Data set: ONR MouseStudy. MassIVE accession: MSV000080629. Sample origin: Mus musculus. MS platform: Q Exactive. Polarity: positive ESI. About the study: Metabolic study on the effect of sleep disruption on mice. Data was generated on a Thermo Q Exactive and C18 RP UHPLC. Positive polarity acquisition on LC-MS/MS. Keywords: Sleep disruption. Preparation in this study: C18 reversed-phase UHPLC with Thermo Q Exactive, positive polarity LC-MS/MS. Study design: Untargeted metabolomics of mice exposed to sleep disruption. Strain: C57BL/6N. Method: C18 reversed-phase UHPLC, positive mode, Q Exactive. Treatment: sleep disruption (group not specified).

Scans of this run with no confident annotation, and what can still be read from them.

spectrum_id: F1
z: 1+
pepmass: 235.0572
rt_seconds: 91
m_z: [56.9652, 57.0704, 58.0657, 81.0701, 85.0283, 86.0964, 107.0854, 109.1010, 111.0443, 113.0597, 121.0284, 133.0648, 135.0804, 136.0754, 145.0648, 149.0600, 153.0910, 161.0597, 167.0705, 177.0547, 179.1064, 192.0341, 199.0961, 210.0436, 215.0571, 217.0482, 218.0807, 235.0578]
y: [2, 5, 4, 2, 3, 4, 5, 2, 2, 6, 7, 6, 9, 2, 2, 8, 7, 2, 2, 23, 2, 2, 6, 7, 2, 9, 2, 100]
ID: Small ions: 107.0854 C8H11+, 86.0964 C5H12N+, 57.0704 C4H9+. Possible markers: 86.0964 (leucine or isoleucine immonium). No formula scored well. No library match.

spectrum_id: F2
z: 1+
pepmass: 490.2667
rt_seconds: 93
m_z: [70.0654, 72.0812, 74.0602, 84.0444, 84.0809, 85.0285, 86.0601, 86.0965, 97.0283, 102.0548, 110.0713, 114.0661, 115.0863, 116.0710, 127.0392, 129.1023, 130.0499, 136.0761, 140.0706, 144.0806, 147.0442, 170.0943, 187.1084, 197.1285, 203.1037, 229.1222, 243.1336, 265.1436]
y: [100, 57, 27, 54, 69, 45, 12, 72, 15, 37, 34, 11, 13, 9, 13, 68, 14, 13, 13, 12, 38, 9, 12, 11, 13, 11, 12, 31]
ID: Small ions: 86.0965 C5H12N+, 84.0809 C5H10N+, 70.0654 C4H8N+. Possible markers: 86.0965 (leucine or isoleucine immonium), 84.0809 (lysine or pipecolate immonium), 70.0654 (proline immonium). No formula scored well. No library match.

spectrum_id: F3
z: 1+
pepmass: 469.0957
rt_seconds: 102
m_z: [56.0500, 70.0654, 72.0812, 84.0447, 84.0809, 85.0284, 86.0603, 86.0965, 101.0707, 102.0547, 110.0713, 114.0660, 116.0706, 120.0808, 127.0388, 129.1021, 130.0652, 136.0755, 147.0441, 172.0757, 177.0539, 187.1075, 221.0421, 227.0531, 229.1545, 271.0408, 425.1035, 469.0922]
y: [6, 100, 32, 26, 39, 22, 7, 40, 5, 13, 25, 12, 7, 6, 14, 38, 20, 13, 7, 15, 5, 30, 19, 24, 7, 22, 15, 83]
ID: Small ions: 86.0965 C5H12N+, 84.0809 C5H10N+, 70.0654 C4H8N+. Possible markers: 86.0965 (leucine or isoleucine immonium), 84.0809 (lysine or pipecolate immonium), 70.0654 (proline immonium). No formula scored well. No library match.

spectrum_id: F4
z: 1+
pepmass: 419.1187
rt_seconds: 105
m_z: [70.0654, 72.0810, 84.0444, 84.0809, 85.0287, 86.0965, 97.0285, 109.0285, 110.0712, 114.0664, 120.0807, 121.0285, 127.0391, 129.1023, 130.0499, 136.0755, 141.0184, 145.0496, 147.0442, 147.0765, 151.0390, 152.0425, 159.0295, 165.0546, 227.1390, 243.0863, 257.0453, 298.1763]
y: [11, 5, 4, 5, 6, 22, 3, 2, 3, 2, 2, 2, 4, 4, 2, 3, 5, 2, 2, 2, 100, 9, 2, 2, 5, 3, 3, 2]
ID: Small ions: 86.0965 C5H12N+, 85.0287 C4H5O2+, 70.0654 C4H8N+. Possible markers: 86.0965 (leucine or isoleucine immonium). Candidate ion formulas, none certain: C18H19N4O8+, score 0.16. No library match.

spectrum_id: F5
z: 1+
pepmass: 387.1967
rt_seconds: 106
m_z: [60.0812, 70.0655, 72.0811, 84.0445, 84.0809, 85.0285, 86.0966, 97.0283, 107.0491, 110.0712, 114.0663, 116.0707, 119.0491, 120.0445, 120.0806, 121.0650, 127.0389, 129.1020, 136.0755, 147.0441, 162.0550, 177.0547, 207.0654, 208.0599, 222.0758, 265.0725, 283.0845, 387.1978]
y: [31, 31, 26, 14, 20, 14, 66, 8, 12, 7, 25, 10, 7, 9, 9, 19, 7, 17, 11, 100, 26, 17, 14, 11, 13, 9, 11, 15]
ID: Small ions: 86.0966 C5H12N+, 70.0655 C4H8N+, 60.0812 C3H10N+. Possible markers: 86.0966 (leucine or isoleucine immonium), 70.0655 (proline immonium). No formula scored well. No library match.

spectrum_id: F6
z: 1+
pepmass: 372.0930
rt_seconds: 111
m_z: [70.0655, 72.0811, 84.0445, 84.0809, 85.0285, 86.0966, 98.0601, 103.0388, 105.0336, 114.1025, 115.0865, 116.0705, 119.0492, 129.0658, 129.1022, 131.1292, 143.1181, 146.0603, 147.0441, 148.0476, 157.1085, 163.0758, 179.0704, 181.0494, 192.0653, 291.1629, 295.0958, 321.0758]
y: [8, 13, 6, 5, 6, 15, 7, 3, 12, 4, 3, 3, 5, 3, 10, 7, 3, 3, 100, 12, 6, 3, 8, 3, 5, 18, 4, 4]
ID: Small ions: 86.0966 C5H12N+, 72.0811 C4H10N+, 70.0655 C4H8N+. Possible markers: 86.0966 (leucine or isoleucine immonium). Candidate ion formulas, none certain: C16H14N5O6+, score 0.18. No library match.

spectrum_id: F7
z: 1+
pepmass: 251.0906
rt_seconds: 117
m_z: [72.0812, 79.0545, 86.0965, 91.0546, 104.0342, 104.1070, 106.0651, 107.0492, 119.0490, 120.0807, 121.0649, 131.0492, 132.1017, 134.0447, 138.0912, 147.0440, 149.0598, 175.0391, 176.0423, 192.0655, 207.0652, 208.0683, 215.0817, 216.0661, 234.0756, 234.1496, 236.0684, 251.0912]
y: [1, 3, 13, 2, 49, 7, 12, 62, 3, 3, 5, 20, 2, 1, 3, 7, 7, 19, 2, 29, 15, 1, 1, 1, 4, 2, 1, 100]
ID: Small ions: 106.0651 C7H8N+, 104.0342 C3H6NO3+, 86.0965 C5H12N+. Possible markers: 86.0965 (leucine or isoleucine immonium). No formula scored well. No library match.

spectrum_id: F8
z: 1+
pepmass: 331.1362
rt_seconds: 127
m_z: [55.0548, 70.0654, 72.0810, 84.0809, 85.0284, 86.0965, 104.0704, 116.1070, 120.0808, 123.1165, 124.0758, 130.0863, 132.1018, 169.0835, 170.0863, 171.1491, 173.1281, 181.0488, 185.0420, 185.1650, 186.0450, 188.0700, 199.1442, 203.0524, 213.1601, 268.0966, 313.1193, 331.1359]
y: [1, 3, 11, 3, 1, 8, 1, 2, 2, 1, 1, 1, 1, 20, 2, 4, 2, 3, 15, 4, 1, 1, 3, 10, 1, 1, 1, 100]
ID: Mass differences fit C6H10O5 to 169.0835. Small ions: 86.0965 C5H12N+, 72.0810 C4H10N+, 70.0654 C4H8N+. Possible markers: 86.0965 (leucine or isoleucine immonium). No formula scored well. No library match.

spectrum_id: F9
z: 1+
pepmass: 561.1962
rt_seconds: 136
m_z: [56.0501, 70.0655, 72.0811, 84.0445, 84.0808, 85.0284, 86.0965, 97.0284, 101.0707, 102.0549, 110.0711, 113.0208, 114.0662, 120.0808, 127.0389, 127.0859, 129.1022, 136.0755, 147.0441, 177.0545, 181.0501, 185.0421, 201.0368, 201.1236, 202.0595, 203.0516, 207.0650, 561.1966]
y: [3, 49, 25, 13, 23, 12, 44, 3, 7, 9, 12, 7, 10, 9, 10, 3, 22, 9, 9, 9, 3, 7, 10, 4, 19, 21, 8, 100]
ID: Small ions: 86.0965 C5H12N+, 72.0811 C4H10N+, 70.0655 C4H8N+. Possible markers: 86.0965 (leucine or isoleucine immonium), 70.0655 (proline immonium). No formula scored well. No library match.

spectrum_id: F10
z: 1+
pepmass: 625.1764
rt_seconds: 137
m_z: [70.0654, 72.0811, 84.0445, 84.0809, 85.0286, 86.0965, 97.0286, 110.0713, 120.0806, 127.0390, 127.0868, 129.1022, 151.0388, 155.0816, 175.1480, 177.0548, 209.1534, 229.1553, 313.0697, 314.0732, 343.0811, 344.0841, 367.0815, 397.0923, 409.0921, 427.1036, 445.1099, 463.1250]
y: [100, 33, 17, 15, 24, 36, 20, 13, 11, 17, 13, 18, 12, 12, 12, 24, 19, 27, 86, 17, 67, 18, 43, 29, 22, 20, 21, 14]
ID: Mass differences fit C6H10O5 to 463.1250. Small ions: 86.0965 C5H12N+, 72.0811 C4H10N+, 70.0654 C4H8N+. Possible markers: 86.0965 (leucine or isoleucine immonium), 70.0654 (proline immonium). No formula scored well. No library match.

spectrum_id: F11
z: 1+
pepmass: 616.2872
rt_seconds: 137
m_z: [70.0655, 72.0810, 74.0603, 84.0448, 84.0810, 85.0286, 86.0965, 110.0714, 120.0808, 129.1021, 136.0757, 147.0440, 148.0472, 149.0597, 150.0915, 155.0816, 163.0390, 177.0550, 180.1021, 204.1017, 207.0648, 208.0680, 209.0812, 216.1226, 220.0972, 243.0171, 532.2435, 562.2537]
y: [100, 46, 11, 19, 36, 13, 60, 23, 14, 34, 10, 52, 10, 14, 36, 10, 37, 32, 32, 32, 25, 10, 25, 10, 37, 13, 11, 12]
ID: Mass differences fit 3 H2O to 562.2537. Small ions: 86.0965 C5H12N+, 72.0810 C4H10N+, 70.0655 C4H8N+. Possible markers: 86.0965 (leucine or isoleucine immonium), 70.0655 (proline immonium). No formula scored well. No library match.

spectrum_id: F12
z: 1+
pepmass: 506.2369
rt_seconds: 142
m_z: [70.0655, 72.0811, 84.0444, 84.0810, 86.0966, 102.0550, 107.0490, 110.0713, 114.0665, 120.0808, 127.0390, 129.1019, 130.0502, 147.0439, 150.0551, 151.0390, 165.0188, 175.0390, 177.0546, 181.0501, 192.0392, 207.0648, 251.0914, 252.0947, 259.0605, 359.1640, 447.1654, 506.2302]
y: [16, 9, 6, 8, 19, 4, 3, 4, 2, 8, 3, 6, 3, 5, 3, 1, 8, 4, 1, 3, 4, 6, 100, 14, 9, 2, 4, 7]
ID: Fragments: 251.0914 C13H15O5+, 86.0966 C5H12N+, 70.0655 C4H8N+. Ion formula probably C26H36NO9+. Estimated probability 0.53.

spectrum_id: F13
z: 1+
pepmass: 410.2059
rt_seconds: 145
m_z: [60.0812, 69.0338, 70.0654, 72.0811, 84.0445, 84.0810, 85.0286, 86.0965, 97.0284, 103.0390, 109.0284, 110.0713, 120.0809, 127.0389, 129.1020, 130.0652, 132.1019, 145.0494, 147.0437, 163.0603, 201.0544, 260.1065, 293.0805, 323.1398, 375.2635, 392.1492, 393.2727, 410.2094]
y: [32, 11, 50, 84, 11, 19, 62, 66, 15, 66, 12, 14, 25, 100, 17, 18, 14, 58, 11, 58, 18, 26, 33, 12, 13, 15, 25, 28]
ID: Small ions: 103.0390 C4H7O3+, 86.0965 C5H12N+, 72.0811 C4H10N+. Possible markers: 86.0965 (leucine or isoleucine immonium). No formula scored well. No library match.

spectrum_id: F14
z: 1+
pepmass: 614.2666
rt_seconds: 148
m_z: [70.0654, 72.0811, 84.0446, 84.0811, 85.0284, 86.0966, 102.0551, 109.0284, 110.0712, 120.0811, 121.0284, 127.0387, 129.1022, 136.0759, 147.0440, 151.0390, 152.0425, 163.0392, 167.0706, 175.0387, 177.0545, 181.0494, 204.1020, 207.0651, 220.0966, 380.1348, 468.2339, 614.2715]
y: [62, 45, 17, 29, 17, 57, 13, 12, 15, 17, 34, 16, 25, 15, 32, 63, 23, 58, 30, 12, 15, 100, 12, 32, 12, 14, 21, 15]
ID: Small ions: 86.0966 C5H12N+, 72.0811 C4H10N+, 70.0654 C4H8N+. Possible markers: 86.0966 (leucine or isoleucine immonium), 70.0654 (proline immonium). No formula scored well. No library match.

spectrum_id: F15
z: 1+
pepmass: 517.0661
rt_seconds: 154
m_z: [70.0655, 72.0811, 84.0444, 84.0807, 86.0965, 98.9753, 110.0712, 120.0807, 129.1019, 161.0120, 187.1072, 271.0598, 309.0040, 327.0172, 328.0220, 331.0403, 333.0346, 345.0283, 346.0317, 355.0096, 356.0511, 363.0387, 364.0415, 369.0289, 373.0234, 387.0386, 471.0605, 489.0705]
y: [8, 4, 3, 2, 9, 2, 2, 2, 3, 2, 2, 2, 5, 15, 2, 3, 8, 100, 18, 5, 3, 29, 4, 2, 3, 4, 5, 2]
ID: Small ions: 86.0965 C5H12N+, 70.0655 C4H8N+. Candidate ion formulas, none certain: C21H17N4O10S+, score 0.09. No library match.

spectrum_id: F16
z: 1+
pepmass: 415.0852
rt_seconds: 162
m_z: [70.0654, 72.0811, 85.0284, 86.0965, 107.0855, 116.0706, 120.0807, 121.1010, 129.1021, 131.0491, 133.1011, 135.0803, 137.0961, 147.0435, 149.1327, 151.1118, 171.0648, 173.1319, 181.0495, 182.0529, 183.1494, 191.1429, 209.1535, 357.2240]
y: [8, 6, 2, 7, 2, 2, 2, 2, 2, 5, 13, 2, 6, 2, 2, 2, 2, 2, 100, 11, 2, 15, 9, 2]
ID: Small ions: 133.1011 C10H13+, 86.0965 C5H12N+, 70.0654 C4H8N+. Candidate ion formulas, none certain: C11H20N4O11P+, score 0.18. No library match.

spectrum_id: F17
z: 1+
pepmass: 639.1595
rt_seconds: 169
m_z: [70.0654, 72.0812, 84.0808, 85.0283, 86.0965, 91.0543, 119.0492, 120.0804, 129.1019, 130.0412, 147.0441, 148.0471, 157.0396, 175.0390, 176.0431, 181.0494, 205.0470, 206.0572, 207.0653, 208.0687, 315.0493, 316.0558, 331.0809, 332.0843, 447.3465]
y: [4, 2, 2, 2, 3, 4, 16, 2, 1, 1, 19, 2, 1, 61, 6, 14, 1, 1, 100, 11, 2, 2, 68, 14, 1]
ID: Ion formula probably C28H31O17+. A better scan would help confirm this. Estimated probability 0.63.

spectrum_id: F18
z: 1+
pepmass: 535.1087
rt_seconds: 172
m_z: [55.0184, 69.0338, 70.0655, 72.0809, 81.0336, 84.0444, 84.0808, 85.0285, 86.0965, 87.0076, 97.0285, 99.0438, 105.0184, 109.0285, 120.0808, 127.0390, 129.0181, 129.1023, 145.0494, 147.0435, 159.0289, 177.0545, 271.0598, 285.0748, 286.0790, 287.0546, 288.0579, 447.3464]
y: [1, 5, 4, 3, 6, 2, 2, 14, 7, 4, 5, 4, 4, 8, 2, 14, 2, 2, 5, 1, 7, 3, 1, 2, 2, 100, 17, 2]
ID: Main product ions: 287.0546 C15H11O6+, 127.0390 C6H7O3+. [M+H]+ of C24H22O14; probably UNII-Y21Y84KXUM, O=C(O)CC(=O)OCC1OC(Oc2c(-c3ccc(O)cc3)oc3cc(O)cc(O)c3c2=O)C(O)C(O)C1O or a near isomer. Class: Flavonoids. Estimated probability 0.74.
Ranked candidates for C24H22O14 [M+H]+: UNII-Y21Y84KXUM, O=C(O)CC(=O)OCC1OC(Oc2c(-c3ccc(O)cc3)oc3cc(O)cc(O)c3c2=O)C(O)C(O)C1O (74%) | something else (26%)

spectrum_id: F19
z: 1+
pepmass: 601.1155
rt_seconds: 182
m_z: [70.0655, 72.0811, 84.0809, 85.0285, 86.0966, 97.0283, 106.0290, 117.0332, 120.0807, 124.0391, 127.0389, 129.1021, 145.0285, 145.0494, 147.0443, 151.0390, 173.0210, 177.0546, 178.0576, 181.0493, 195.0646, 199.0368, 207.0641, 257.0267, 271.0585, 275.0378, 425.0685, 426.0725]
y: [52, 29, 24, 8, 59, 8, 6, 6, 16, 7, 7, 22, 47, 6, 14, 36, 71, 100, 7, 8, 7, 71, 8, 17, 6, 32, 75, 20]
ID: Small ions: 86.0966 C5H12N+, 72.0811 C4H10N+, 70.0655 C4H8N+. Possible markers: 86.0966 (leucine or isoleucine immonium), 70.0655 (proline immonium). No formula scored well. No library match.
